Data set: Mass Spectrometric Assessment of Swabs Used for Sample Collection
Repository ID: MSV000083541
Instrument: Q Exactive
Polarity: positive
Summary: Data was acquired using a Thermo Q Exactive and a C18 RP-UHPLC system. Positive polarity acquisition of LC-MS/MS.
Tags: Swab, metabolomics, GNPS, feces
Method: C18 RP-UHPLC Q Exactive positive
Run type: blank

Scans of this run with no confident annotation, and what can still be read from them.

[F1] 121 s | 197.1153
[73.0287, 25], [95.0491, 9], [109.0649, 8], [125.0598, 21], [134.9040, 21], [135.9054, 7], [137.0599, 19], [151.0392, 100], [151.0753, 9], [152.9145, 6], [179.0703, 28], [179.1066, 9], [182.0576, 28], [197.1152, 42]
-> By mass alone: 109.0649 C7H9O+, 73.0287 C3H5O2+. Formula: undetermined. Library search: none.

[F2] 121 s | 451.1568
[52.0339, 2], [78.9515, 3], [85.9270, 2], [112.1300, 3], [181.0500, 17] C9H9O4+, [219.9951, 3], [238.9361, 3], [289.1063, 21], [348.7876, 3], [451.1584, 100] precursor
-> Best ion formula, uncertain: C20H28NaO10+.

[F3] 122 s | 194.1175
[58.0656, 18] C3H8N+ (loss of C8H8O2), [105.0699, 8] C8H9+ (loss of C3H7NO2), [107.0491, 7] C7H7O+ (loss of C4H9NO), [107.0854, 5] C8H11+ (loss of C3H5NO2), [132.9040, 5], [133.0647, 6] C9H9O+ (loss of C2H7NO), [135.0441, 58] C8H7O2+ (loss of C3H9N), [135.0804, 18] C9H11O+ (loss of C2H5NO), [161.0603, 7], [167.0705, 8], [170.9135, 8], [179.0340, 6], [188.9246, 21], [194.1176, 100] precursor
-> C11H16NO2+; most likely C11H15NO2 as [M+H]+. No structure assigned.

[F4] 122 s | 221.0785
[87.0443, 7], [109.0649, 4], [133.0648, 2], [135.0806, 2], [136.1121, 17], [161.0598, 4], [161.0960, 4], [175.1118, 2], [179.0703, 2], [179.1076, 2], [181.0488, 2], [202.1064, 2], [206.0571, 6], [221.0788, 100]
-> Best ion formula, uncertain: C10H14NaO4+. This spectrum alone may not be enough to confirm it.

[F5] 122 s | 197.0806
[73.0287, 29] C3H5O2+ (loss of C7H8O2), [125.0598, 26] C7H9O2+ (loss of C3H4O2), [137.0599, 3], [151.0391, 100] C8H7O3+ (loss of C2H6O), [151.0744, 3], [152.0424, 4], [179.0703, 31] C10H11O3+ (loss of H2O), [197.0809, 10] precursor
-> [M+H]+ of C10H12O4; best candidate, uncertain: beta-Hydroxypropiovanillone, COc1cc(C(=O)CCO)ccc1O. Class: Organooxygen compounds.
Structure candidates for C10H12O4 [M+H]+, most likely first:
beta-Hydroxypropiovanillone, COc1cc(C(=O)CCO)ccc1O (0.57)
3-hydroxy-1-(3-hydroxy-4-methoxyphenyl)propan-1-one, COc1ccc(C(=O)CCO)cc1O (0.03)
other (0.40)

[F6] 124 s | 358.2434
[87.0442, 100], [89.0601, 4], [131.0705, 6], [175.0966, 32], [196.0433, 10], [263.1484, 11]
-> By mass alone: 131.0705 C6H11O3+, 87.0442 C4H7O2+. Formula: undetermined. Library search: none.

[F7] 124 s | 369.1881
[181.0493, 2] C9H9O4+ (loss of C8H21NaO3), [295.1519, 2] C14H24NaO5+ (loss of C3H6O2), [351.1778, 3] C17H28NaO6+ (loss of H2O), [359.8077, 2], [369.1895, 100] precursor
-> Best ion formula, uncertain: C17H30NaO7+.

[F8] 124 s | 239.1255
[89.0597, 16] C4H9O2+ (loss of C7H11NaO2), [95.0493, 2] C6H7O+ (loss of C5H13NaO3), [99.0437, 2] C5H7O2+ (loss of C6H13NaO2), [109.0649, 2] C7H9O+ (loss of C4H11NaO3), [123.0803, 1] C8H11O+ (loss of C3H9NaO3), [133.0861, 3] C6H13O3+ (loss of C5H7NaO), [135.0806, 1] C9H11O+ (loss of C2H9NaO3), [149.0595, 2], [161.0602, 1], [179.0695, 1], [216.9159, 4], [221.0803, 2], [221.1148, 16] C11H18NaO3+ (loss of H2O), [239.1256, 100] precursor
-> Best ion formula, uncertain: C11H20NaO4+.
